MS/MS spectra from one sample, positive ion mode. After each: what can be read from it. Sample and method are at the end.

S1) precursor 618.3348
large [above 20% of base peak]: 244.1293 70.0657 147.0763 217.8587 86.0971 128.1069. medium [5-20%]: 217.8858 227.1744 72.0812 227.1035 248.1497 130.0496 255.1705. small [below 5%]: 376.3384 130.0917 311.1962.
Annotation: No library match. No formula scored well. Low-mass fragments fit 147.0763 C5H11N2O3+, 128.1069 C7H14NO+, 86.0971 C5H12N+, 72.0812 C4H10N+, 70.0657 C4H8N+. Retention time: 136 s.

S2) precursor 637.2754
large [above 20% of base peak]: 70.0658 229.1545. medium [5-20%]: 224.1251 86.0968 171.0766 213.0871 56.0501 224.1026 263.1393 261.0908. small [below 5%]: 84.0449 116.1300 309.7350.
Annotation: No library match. No formula scored well. Low-mass fragments fit 171.0766 C7H11N2O3+, 86.0968 C5H12N+, 70.0658 C4H8N+, 56.0501 C3H6N+. Retention time: 144 s.

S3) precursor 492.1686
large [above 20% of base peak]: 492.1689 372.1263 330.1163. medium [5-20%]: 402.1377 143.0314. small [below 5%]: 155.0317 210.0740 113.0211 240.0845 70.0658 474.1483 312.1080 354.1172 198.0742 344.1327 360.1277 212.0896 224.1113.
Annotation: Best ion formula, uncertain: C18H31NNaO13+. Retention time: 18 s.
Peak formulas, by exact mass: 70.0658 C4H8N+; 113.0211 C3H6NaO3+; 143.0314 C4H8NaO4+; 155.0317 C5H8NaO4+; 198.0742 C7H13NNaO4+; 210.0740 C8H13NNaO4+; 240.0845 C9H15NNaO5+; 330.1163 C12H21NNaO8+; 344.1327 C13H23NNaO8+; 354.1172 C14H21NNaO8+; 372.1263 C14H23NNaO9+; 402.1377 C15H25NNaO10+ (C3H6O3 lost); 492.1689 precursor

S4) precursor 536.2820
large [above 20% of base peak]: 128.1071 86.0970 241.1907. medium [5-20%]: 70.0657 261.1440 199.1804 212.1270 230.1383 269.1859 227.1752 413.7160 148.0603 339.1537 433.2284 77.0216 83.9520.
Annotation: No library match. No formula scored well. Low-mass fragments fit 128.1071 C7H14NO+, 86.0970 C5H12N+, 70.0657 C4H8N+. Retention time: 146 s.

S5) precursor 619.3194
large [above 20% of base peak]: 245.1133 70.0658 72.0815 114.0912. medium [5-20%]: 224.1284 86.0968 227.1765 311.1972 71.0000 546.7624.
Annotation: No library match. Candidate ion formulas, none certain: C30H48N2NaO10+ (95% of fragment height). Low-mass fragments fit 114.0912 C6H12NO+, 86.0968 C5H12N+, 72.0815 C4H10N+, 70.0658 C4H8N+. Retention time: 142 s.

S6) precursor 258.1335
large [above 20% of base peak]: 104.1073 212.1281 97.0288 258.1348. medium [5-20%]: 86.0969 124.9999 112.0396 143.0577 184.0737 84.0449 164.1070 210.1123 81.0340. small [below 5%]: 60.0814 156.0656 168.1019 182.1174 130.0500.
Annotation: Ion formula C12H20NO5+; adduct and structure open. Class: Carboxylic acids and derivatives. This scan alone may not settle the call. Retention time: 20 s.
Peak formulas, by exact mass: 60.0814 C3H10N+; 81.0340 C5H5O+; 84.0449 C4H6NO+; 86.0969 C5H12N+; 97.0288 C5H5O2+; 104.1073 C5H14NO+; 112.0396 C5H6NO2+; 164.1070 C10H14NO+ (C2H6O4 lost); 184.0737 C9H12O4+•; 210.1123 C11H16NO3+ (CH4O2 lost); 212.1281 C11H18NO3+ (CH2O2 lost); 258.1348 precursor

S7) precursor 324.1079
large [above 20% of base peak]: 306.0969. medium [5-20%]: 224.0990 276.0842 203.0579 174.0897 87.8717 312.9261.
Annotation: Ion formula C15H18NO7+; adduct and structure open. This scan alone may not settle the call. Retention time: 87 s.

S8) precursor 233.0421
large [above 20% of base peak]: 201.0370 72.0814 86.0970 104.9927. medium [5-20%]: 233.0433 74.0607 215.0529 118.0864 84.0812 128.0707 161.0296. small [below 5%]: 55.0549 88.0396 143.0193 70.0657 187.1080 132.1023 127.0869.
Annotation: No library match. No formula scored well. Low-mass fragments fit 128.0707 C6H10NO2+, 84.0812 C5H10N+, 74.0607 C3H8NO+, 72.0814 C4H10N+. Retention time: 17 s.

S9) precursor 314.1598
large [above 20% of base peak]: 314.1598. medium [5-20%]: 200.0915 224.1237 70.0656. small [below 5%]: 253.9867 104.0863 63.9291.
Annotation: Best ion formula, uncertain: C15H24NO6+. Another ion of the same compound would help confirm this. Retention time: 43 s.
Peak formulas, by exact mass: 70.0656 C4H8N+; 200.0915 C9H14NO4+; 314.1598 precursor

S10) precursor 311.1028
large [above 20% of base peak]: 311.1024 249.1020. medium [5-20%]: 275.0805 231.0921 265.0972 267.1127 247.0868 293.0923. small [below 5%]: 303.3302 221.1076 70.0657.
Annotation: Ion C17H15N2O4+, likely [M+H]+ of C17H14N2O4; structure open. This scan alone may not settle the call. Retention time: 136 s.
Peak formulas, by exact mass: 70.0657 C4H8N+; 221.1076 C15H13N2+ (C2H2O4 lost); 231.0921 C16H11N2+ (CH4O4 lost); 247.0868 C16H11N2O+ (CH2O2 + H2O lost); 249.1020 C16H13N2O+ (CH2O3 lost); 265.0972 C16H13N2O2+ (CH2O2 lost); 267.1127 C16H15N2O2+ (CO2 lost); 293.0923 C17H13N2O3+ (H2O lost); 311.1024 precursor

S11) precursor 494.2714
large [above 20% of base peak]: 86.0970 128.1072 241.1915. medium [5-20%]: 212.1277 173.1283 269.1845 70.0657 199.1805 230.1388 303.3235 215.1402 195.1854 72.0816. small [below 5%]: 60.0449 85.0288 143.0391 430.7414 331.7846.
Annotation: Best ion formula, uncertain: C21H40N3O10+. Retention time: 130 s.
Peak formulas, by exact mass: 60.0449 C2H6NO+; 70.0657 C4H8N+; 72.0816 C4H10N+; 85.0288 C4H5O2+; 86.0970 C5H12N+; 128.1072 C7H14NO+; 173.1283 C8H17N2O2+; 195.1854 C12H23N2+; 199.1805 C11H23N2O+; 212.1277 C11H18NO3+; 215.1402 C10H19N2O3+; 230.1388 C11H20NO4+; 241.1915 C13H25N2O2+

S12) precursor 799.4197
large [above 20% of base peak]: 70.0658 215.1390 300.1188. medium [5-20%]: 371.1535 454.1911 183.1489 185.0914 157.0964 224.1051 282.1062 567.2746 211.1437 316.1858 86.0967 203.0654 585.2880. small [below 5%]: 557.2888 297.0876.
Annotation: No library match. No formula scored well. Low-mass fragments fit 86.0967 C5H12N+, 70.0658 C4H8N+. Retention time: 109 s.

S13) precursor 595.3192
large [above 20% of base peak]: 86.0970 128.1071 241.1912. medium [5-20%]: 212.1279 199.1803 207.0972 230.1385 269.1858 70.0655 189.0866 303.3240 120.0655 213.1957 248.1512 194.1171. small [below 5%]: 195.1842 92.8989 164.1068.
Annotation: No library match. No formula scored well. Low-mass fragments fit 128.1071 C7H14NO+, 120.0655 C4H10NO3+, 86.0970 C5H12N+, 70.0655 C4H8N+. Retention time: 138 s.

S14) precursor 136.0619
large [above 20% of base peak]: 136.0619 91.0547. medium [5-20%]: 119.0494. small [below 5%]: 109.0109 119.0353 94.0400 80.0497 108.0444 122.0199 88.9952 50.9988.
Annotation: Ion formula C5H6N5+; adduct and structure open. Retention time: 24 s.

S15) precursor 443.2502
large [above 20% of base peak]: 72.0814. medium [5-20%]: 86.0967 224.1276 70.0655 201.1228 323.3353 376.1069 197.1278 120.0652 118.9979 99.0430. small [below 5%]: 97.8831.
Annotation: Ion C20H35N4O7+, likely [M+H]+ of C20H34N4O7; structure open. Retention time: 115 s.
Structure candidates, most likely first: CCC(C)C(NC(=O)C1CCC(=O)N1)C(=O)NC(C(=O)NC(C(=O)O)C(C)O)C(C)C as [M+H]+ (in silico) 0.17; CCC(C)C(NC(=O)C(N)CCC(=O)O)C(=O)NC(C(=O)NC(C(=O)O)C(C)O)C(C)C as [M+H-H2O]+ (in silico) 0.03; not listed 0.80
Peak formulas, by exact mass: 70.0655 C4H8N+; 72.0814 C4H10N+; 86.0967 C5H12N+; 118.9979 C3H3O5+; 120.0652 C4H10NO3+; 224.1276 C10H16N4O2+•

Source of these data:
Organisms in the study include: Botrytis cinerea, Bacillus subtilis
MS platform: Q Exactive HF
Method: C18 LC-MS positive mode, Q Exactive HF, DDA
Title: Botrytis-Bacillus - Interaction
Tags: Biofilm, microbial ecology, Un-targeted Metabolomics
